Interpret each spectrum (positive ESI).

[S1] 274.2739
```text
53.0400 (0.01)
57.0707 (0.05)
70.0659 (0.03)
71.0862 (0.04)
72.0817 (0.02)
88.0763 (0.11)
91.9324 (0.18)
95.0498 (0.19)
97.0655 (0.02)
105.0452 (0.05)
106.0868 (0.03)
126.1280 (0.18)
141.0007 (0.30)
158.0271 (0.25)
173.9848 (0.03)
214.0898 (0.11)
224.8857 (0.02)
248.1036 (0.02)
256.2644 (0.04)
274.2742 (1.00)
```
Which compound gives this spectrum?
Composition C16H36NO2+; not identified further. RT 4.4 min.

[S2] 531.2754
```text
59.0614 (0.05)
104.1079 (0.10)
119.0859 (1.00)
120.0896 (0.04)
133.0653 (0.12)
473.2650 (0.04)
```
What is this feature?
Fragments with one fitting formula: 119.0859 C9H11+, 104.1079 C5H14NO+. RT 4.5 min.

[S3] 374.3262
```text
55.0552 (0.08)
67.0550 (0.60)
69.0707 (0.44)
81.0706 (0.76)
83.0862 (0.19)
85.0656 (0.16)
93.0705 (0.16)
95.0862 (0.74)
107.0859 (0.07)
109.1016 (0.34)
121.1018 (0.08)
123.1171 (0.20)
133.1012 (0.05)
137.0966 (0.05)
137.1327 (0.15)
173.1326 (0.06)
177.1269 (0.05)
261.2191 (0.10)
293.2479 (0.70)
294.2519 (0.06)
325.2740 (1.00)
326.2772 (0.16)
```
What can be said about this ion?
C21H44NO4+; most likely C21H40O4 as [M+NH4]+. No structure assigned. RT 4.5 min.
Peaks:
  325.2740 C20H37O3+ loss of CH7NO
  293.2479 C19H33O2+ loss of C2H11NO2
  177.1269 C12H17O+ loss of C9H27NO3
  173.1326 C13H17+
  137.1327 C10H17+
  137.0966 C9H13O+
  133.1012 C10H13+
  123.1171 C9H15+
  121.1018 C9H13+
  109.1016 C8H13+
  107.0859 C8H11+
  95.0862 C7H11+
  93.0705 C7H9+
  85.0656 C5H9O+
  83.0862 C6H11+
  81.0706 C6H9+
  69.0707 C5H9+
  67.0550 C5H7+
  55.0552 C4H7+

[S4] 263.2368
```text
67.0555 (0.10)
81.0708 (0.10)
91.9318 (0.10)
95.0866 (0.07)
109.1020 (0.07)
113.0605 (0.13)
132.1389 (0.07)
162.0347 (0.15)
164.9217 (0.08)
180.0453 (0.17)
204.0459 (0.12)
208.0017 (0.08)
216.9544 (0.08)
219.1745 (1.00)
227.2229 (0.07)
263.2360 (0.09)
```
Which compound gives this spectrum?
Tentative composition C18H31O+. RT 4.5 min.
Peaks:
  263.2360 C18H31O+ precursor
  219.1745 C15H23O+ loss of C3H8
  109.1020 C8H13+ loss of C10H18O
  95.0866 C7H11+ loss of C11H20O
  81.0708 C6H9+ loss of C12H22O
  67.0555 C5H7+ loss of C13H24O

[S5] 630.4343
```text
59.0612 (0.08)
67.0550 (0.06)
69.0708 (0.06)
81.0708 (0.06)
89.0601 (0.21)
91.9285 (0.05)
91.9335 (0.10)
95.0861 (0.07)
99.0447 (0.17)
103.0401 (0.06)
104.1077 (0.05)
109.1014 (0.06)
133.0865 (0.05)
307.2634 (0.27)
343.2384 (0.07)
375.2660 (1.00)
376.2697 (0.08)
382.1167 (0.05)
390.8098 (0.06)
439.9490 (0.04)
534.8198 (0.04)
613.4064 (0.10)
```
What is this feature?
Fragments with one fitting formula: 109.1014 C8H13+, 103.0401 C4H7O3+, 95.0861 C7H11+, 89.0601 C4H9O2+, 81.0708 C6H9+, 69.0708 C5H9+, 67.0550 C5H7+, 59.0612 C2H7N2+. Often a marker: 89.0601 (polyethylene glycol unit); isomers are possible. Tentative formulas, best first: C32H60N3O9+ (score 0.14, explains 85%); C35H61NNaO7+ (score 0.14, explains 80%). RT 4.5 min.

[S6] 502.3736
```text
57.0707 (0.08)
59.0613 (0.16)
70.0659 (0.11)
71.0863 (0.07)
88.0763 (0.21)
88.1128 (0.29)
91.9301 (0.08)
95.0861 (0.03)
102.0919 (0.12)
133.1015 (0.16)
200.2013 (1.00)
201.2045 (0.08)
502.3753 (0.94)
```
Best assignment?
Tentative formulas, best first: C27H52NO7+ (score 0.68, explains 84%). Assuming C27H52NO7+: fragment formulas: 200.2013 C12H26NO+, 133.1015 C10H13+, 71.0863 C5H11+, 57.0707 C4H9+. RT 4.5 min.

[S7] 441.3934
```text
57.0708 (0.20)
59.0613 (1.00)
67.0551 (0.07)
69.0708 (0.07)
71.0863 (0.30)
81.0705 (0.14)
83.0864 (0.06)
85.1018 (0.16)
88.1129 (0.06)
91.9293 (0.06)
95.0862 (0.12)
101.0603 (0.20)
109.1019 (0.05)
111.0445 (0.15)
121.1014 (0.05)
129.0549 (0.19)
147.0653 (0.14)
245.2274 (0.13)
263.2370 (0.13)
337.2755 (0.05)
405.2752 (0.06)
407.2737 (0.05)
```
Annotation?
C27H53O4+; most likely C27H52O4 as [M+H]+. No structure assigned. Likely class: Fatty Acyls. RT 4.5 min.
Peaks:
  147.0653 C6H11O4+
  129.0549 C6H9O3+
  121.1014 C9H13+
  111.0445 C6H7O2+
  109.1019 C8H13+
  101.0603 C5H9O2+
  95.0862 C7H11+
  85.1018 C6H13+
  83.0864 C6H11+
  81.0705 C6H9+
  71.0863 C5H11+
  69.0708 C5H9+
  67.0551 C5H7+
  57.0708 C4H9+

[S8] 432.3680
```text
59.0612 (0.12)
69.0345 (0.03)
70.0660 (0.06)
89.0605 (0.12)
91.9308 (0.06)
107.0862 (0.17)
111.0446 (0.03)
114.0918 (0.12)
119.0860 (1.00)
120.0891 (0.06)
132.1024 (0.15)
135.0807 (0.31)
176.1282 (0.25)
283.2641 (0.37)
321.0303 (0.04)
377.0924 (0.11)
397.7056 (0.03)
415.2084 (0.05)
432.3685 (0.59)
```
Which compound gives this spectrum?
C24H50NO5+; most likely C24H49NO5 as [M+H]+. No structure assigned. RT 4.5 min.
Peaks:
  432.3685 C24H50NO5+ precursor
  283.2641 C18H35O2+ loss of C6H15NO3
  176.1282 C8H18NO3+
  135.0807 C9H11O+
  132.1024 C6H14NO2+
  119.0860 C9H11+
  114.0918 C6H12NO+
  107.0862 C8H11+
  70.0660 C4H8N+
Ranked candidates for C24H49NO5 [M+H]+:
  CCCCCCCCCCCCCCCC(=O)OCCN(CCO)CCOCCO (in silico) 13%
  CCCCCCCCCCCCCCCC(=O)OCCOCCN(CCO)CCO (in silico) 4%
  not listed 83%

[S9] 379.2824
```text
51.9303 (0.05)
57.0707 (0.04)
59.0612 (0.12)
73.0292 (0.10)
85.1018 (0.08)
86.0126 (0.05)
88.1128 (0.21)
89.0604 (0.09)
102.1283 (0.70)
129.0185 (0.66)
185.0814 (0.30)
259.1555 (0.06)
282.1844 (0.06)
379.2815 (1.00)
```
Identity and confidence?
Fragments with one fitting formula: 102.1283 C6H16N+, 89.0604 C4H9O2+, 88.1128 C5H14N+, 85.1018 C6H13+, 73.0292 C3H5O2+, 59.0612 C2H7N2+, 57.0707 C4H9+. RT 4.5 min.

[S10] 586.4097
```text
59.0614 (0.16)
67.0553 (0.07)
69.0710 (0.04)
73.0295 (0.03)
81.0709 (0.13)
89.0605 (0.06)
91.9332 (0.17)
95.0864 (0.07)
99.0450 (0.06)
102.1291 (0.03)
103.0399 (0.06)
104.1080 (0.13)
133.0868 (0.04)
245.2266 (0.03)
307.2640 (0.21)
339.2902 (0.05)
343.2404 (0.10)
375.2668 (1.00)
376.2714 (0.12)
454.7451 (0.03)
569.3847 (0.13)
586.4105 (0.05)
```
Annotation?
Neutral losses: NH3 to 569.3847. Fragments with one fitting formula: 104.1080 C5H14NO+, 103.0399 C4H7O3+, 95.0864 C7H11+, 89.0605 C4H9O2+, 81.0709 C6H9+, 67.0553 C5H7+, 59.0614 C2H7N2+. RT 4.6 min.

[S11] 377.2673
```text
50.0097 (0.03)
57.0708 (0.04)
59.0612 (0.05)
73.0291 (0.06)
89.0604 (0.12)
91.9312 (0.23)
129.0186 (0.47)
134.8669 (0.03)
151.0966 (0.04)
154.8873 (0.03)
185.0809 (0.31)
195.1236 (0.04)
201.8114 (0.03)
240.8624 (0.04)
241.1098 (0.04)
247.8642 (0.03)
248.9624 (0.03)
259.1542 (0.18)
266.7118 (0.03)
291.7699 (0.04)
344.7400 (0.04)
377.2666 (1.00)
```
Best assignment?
Probably MG 18:2, C21H38O4, as [M+Na]+. Another ion of the same compound would help confirm this. RT 4.6 min.
Peaks:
  377.2666 C21H38NaO4+ precursor
  151.0966 C6H15O4+
  129.0186 C5H5O4+
  73.0291 C3H5O2+
  57.0708 C4H9+

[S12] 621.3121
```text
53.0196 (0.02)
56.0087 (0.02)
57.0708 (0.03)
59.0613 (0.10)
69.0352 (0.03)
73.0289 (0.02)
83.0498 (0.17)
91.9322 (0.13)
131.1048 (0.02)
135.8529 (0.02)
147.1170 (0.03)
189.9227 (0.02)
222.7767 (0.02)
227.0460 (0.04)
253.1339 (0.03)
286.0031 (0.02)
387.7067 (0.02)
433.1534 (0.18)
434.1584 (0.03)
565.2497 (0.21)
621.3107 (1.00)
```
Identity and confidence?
Tentative composition C33H51O7P2+. RT 4.6 min.
Peaks:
  621.3107 C33H51O7P2+ precursor
  565.2497 C29H43O7P2+ loss of C4H8
  433.1534 C19H31O7P2+ loss of C14H20
  147.1170 C11H15+
  83.0498 C5H7O+
  73.0289 C3H5O2+
  57.0708 C4H9+
Ranked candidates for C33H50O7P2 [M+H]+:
  CC(C)(C)c1ccc(OP2OCC3(CO2)COP(=O)(Oc2ccc(C(C)(C)C)cc2C(C)(C)C)OC3)c(C(C)(C)C)c1 30%
  not listed 70%

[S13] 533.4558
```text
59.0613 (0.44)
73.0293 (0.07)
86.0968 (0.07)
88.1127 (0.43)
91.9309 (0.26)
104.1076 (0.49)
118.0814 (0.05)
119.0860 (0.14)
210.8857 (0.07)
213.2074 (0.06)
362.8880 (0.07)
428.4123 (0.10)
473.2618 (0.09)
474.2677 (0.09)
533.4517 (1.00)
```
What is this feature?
Fragments with one fitting formula: 119.0860 C9H11+, 104.1076 C5H14NO+, 88.1127 C5H14N+, 86.0968 C5H12N+, 73.0293 C3H5O2+, 59.0613 C2H7N2+. Often a marker: 104.1076 (choline); isomers are possible. RT 4.6 min.

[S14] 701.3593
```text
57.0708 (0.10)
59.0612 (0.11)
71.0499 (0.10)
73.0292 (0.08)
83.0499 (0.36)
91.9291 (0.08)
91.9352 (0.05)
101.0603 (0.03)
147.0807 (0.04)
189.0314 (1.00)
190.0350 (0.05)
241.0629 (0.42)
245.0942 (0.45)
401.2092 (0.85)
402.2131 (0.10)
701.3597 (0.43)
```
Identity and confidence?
Tentative composition C35H59O10P2+. RT 4.7 min.
Peaks:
  701.3597 C35H59O10P2+ precursor
  401.2092 C20H34O6P+
  245.0942 C11H18O4P+
  241.0629 C11H14O4P+
  189.0314 C7H10O4P+
  147.0807 C10H11O+
  83.0499 C5H7O+
  73.0292 C3H5O2+
  71.0499 C4H7O+
  57.0708 C4H9+
Ranked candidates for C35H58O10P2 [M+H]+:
  COP(=O)(OCC(CO)(CO)COP(=O)(OC)Oc1ccc(C(C)(C)C)cc1C(C)(C)C)Oc1ccc(C(C)(C)C)cc1C(C)(C)C (in silico) 14%
  not listed 86%

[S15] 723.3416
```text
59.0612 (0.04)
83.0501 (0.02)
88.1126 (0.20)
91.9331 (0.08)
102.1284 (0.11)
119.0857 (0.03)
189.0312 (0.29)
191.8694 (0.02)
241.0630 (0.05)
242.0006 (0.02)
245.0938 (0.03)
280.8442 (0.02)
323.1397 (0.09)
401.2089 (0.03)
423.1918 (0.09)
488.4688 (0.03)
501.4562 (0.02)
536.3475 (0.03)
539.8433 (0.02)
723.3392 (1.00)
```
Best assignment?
C35H58NaO10P2+; most likely C35H58O10P2 as [M+Na]+. No structure assigned. Another ion of the same compound would help confirm this. RT 4.7 min.
Peaks:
  723.3392 C35H58NaO10P2+ precursor
  119.0857 C9H11+
  83.0501 C5H7O+

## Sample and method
Species: Homo sapiens
Mass spectrometer: Q-Exactive
Preparation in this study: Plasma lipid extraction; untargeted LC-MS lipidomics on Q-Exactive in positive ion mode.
This injection: material: plasma; method: positive mode LC-MS, Q-Exactive; clinical group: early-stage lung cancer
Dataset: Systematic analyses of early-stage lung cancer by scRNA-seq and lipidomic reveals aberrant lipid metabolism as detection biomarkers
